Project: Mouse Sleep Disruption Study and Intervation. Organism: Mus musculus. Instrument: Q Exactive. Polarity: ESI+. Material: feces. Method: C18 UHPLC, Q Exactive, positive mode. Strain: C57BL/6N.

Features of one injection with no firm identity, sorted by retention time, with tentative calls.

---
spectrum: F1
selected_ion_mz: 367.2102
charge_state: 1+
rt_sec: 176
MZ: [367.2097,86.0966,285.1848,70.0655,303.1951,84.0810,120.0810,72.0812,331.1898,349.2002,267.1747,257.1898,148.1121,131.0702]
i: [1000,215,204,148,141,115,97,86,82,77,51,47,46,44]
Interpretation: Losses from the precursor: H2O to 349.2002, 2 H2O to 331.1898, CH2O2 + H2O to 303.1951. Fragments with one fitting formula: 148.1121 C10H14N+, 86.0966 C5H12N+, 84.0810 C5H10N+, 72.0812 C4H10N+, 70.0655 C4H8N+. Candidate ion formulas, none certain: C19H28N4NaO2+ (100% of fragment height).

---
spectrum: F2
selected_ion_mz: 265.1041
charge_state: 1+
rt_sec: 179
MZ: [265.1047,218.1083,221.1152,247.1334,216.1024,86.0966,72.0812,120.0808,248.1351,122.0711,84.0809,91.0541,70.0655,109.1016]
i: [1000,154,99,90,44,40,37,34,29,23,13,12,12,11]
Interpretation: Losses from the precursor: CO2 to 221.1152. Fragments with one fitting formula: 122.0711 C6H8N3+, 109.1016 C8H13+, 91.0541 C7H7+, 72.0812 C4H10N+, 70.0655 C4H8N+.

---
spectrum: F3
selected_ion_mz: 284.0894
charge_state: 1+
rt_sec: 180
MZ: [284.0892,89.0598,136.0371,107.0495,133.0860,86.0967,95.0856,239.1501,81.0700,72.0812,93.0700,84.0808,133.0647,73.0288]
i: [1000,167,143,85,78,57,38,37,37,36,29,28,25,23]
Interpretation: Ion formula probably C14H15NNaO4+.
Ranked candidates for C14H15NO4 [M+Na]+: O=C(CCc1ccc(O)cc1)N1CCC2OC2C1=O (in silico) 0.12 | something else 0.88
Peak formulas, by exact mass: 72.0812 C4H10N+ | 73.0288 C3H5O2+ | 81.0700 C6H9+ | 84.0808 C5H10N+ | 93.0700 C7H9+ | 95.0856 C7H11+ | 107.0495 C7H7O+ | 133.0647 C9H9O+ | 136.0371 C5H7NNaO2+ | 284.0892 precursor

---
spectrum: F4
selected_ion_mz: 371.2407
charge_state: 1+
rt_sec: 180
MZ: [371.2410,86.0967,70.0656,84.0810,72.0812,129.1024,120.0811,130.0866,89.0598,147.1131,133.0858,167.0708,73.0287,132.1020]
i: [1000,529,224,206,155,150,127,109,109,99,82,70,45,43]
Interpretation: Fragments with one fitting formula: 147.1131 C6H15N2O2+, 130.0866 C6H12NO2+, 89.0598 C4H9O2+, 86.0967 C5H12N+, 84.0810 C5H10N+, 73.0287 C3H5O2+, 72.0812 C4H10N+, 70.0656 C4H8N+. Candidate ion formulas, none certain: C16H31N6O4+ (100% of fragment height).

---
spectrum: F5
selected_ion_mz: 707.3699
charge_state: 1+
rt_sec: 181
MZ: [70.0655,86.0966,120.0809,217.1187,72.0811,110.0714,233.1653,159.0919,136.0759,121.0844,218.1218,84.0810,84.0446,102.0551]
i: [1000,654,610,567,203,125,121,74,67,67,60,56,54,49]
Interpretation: Fragments with one fitting formula: 159.0919 C10H11N2+, 86.0966 C5H12N+, 84.0810 C5H10N+, 84.0446 C4H6NO+, 72.0811 C4H10N+, 70.0655 C4H8N+.

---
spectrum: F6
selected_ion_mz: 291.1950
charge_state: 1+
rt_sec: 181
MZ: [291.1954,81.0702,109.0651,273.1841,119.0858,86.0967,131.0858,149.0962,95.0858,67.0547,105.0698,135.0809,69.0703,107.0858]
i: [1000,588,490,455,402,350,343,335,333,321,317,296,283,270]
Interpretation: Losses from the precursor: H2O to 273.1841. Fragments with one fitting formula: 135.0809 C9H11O+, 131.0858 C10H11+, 119.0858 C9H11+, 109.0651 C7H9O+, 107.0858 C8H11+, 105.0698 C8H9+, 95.0858 C7H11+, 86.0967 C5H12N+, 81.0702 C6H9+, 69.0703 C5H9+, 67.0547 C5H7+.

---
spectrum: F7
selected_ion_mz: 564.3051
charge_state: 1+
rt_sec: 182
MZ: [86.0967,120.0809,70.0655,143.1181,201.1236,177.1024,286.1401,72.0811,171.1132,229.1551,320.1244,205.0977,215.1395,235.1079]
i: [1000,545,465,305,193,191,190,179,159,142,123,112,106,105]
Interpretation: Ion formula probably C27H42N5O8+. This ion alone may not settle the call.
Peak formulas, by exact mass: 70.0655 C4H8N+ | 72.0811 C4H10N+ | 86.0967 C5H12N+ | 143.1181 C7H15N2O+ | 171.1132 C8H15N2O2+ | 177.1024 C10H13N2O+ | 201.1236 C9H17N2O3+ | 205.0977 C11H13N2O2+ | 215.1395 C10H19N2O3+ | 229.1551 C11H21N2O3+ | 235.1079 C12H15N2O3+ | 286.1401 C12H20N3O5+ | 320.1244 C15H18N3O5+

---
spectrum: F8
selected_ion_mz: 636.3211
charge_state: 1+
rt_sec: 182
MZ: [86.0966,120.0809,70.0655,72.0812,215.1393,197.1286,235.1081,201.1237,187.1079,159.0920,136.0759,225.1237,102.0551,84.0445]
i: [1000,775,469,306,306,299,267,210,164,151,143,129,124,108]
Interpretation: Fragments with one fitting formula: 159.0920 C10H11N2+, 136.0759 C8H10NO+, 102.0551 C4H8NO2+, 86.0966 C5H12N+, 84.0445 C4H6NO+, 72.0812 C4H10N+, 70.0655 C4H8N+.
